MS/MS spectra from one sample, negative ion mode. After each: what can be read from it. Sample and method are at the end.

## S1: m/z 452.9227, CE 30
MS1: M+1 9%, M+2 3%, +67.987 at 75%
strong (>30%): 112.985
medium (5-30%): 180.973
Reads as inorganic or metal-containing ion. (p = 0.80). Retention time: 4.5 min.

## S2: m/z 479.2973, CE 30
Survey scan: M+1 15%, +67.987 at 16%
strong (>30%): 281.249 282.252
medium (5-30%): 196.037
Ion formula C23H45NO7P-; adduct and structure open. What was isolated is the M+1 isotope of that ion. Retention time: 4.5 min.

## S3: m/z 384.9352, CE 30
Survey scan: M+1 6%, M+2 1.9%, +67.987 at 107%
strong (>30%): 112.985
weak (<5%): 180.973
Reads as salt cluster ion (C6O6F9Na2-). (p = 0.94). Retention time: 4.5 min.

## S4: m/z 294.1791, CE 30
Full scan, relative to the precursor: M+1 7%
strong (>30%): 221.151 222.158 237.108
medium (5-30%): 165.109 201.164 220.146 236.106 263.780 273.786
Ion formula C17H25O4-; adduct and structure open. What was isolated is the M+1 isotope of that ion. Retention time: 4.5 min.

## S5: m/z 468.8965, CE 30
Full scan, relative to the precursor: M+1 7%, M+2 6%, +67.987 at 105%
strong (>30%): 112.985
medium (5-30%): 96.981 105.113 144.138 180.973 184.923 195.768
Reads as inorganic or metal-containing ion. (p = 0.65). Retention time: 4.5 min.

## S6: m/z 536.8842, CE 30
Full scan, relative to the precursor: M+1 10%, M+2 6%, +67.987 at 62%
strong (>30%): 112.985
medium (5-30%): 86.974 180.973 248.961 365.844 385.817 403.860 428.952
Reads as inorganic or metal-containing ion. (p = 0.80). Retention time: 4.5 min.

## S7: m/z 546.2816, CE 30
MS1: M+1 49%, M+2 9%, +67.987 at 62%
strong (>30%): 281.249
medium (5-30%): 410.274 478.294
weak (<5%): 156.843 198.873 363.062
Likely the lipid LPE 18:1 (C23H46NO7P, [M-H+HCOONa]-). Another ion of the same compound would help confirm this. (p = 0.85). Retention time: 4.5 min.
Assigned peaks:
281.249 = C18H33O2-
478.294 = C23H45NO7P- loss of CHNaO2

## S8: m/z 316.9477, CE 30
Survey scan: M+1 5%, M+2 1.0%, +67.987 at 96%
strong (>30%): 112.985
Reads as inorganic or metal-containing ion. A better scan would help confirm this. (p = 0.78). Retention time: 4.5 min.

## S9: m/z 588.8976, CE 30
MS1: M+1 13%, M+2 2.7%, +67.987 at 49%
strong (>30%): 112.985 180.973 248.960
Reads as inorganic or metal-containing ion. (p = 0.80). Retention time: 4.5 min.

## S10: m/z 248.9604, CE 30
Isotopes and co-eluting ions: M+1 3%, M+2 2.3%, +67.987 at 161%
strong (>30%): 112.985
Reads as inorganic or metal-containing ion. (p = 0.65). Retention time: 4.5 min.

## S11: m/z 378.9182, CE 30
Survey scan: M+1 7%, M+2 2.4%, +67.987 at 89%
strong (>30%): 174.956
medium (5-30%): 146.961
Reads as inorganic or metal-containing ion. A better scan would help confirm this. (p = 0.78). Retention time: 4.5 min.

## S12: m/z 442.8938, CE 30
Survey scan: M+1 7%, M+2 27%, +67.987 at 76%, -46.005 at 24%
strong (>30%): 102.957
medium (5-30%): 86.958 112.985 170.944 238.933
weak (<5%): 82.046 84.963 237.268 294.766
Reads as inorganic or metal-containing ion. (p = 0.80). Retention time: 4.5 min.

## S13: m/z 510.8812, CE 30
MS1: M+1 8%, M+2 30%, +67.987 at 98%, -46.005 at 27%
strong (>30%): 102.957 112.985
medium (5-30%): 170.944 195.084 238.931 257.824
Reads as inorganic or metal-containing ion. (p = 0.80). Retention time: 4.5 min.

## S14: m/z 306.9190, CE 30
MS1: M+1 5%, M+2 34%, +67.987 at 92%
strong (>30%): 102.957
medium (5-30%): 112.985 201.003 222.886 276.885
Reads as inorganic or metal-containing ion. (p = 0.65). Retention time: 4.5 min.

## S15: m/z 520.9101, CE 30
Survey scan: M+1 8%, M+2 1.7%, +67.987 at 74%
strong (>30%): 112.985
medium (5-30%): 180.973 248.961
Reads as inorganic or metal-containing ion. (p = 0.80). Retention time: 4.5 min.

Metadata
Sample origin: Helicoverpa armigera
Mass spectrometer: Thermo Fusion Tribrid Orbitrap
Time: mid response (12-24 h)
Medium: artificial diet
Method: negative mode
Treatment: artificial diet (control)
Material: whole larvae
Sample metadata: sample source: Mid
Study: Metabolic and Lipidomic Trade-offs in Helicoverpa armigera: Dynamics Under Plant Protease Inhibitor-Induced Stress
